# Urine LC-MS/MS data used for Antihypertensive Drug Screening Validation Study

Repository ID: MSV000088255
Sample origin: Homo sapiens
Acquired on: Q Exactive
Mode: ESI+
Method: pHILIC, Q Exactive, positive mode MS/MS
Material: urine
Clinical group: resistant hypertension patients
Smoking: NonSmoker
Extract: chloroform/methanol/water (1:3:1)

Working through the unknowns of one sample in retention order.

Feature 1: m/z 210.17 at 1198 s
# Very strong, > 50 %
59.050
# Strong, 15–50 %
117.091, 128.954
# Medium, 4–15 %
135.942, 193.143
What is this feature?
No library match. No confident formula.

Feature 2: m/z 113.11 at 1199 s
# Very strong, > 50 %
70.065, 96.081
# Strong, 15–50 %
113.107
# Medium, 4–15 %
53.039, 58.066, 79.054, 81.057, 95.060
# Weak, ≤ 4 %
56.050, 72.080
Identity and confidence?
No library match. No confident formula.

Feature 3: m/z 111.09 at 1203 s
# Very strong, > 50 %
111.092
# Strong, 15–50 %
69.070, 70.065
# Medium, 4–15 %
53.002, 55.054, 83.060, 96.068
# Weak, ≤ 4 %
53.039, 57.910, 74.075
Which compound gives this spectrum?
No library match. No confident formula. Low-mass fragments fit 83.060 C4H7N2+, 70.065 C4H8N+, 69.070 C5H9+, 55.054 C4H7+.

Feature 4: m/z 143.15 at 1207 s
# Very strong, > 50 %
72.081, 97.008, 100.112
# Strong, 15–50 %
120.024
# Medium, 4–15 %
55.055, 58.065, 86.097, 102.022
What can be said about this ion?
The ion at 72.081 would be the monomer if this is a proton-bound dimer. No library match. No confident formula.

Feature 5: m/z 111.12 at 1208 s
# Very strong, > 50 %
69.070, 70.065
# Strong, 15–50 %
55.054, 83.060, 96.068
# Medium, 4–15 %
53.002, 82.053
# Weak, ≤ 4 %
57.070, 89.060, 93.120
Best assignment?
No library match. No confident formula.

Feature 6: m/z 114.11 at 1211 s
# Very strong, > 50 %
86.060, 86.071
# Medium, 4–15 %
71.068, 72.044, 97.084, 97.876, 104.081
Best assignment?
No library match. No confident formula.

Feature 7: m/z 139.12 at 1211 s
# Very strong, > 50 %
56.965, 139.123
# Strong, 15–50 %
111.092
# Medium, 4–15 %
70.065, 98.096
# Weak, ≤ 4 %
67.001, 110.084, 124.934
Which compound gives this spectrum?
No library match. No confident formula.

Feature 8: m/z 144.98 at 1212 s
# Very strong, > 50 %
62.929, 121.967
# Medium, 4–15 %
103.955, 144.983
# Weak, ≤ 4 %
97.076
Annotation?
Likely inorganic or metal-containing ion.

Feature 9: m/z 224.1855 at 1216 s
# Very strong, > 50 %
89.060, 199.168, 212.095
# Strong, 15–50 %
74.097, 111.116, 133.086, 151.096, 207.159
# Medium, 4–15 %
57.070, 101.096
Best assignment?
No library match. No confident formula. Low-mass fragments fit 74.097 C4H12N+.

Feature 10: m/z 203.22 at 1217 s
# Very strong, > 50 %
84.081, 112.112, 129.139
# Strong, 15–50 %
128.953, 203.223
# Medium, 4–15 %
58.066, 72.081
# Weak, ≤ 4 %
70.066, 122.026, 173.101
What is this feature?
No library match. No confident formula.

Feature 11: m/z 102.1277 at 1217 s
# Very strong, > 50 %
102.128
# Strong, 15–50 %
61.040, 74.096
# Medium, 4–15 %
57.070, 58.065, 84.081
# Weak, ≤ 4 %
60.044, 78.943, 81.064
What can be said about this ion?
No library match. No confident formula. Low-mass fragments fit 74.096 C4H12N+, 58.065 C3H8N+, 57.070 C4H9+.

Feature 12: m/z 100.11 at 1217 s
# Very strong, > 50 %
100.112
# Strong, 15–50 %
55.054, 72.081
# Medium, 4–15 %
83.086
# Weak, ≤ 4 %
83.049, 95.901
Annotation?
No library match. No confident formula. Low-mass fragments fit 72.081 C4H10N+.

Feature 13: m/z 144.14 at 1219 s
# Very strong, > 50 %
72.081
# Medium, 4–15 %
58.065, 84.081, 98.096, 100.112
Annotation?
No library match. No confident formula. Low-mass fragments fit 100.112 C6H14N+, 84.081 C5H10N+, 72.081 C4H10N+, 58.065 C3H8N+.

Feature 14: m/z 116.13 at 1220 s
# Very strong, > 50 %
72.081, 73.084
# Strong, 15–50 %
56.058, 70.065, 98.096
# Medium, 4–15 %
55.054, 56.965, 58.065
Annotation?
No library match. No confident formula. Low-mass fragments fit 72.081 C4H10N+.

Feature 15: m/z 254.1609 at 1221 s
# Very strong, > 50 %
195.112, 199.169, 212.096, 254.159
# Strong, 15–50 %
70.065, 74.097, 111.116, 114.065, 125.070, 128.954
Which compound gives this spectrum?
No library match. No confident formula. Low-mass fragments fit 74.097 C4H12N+, 70.065 C4H8N+.
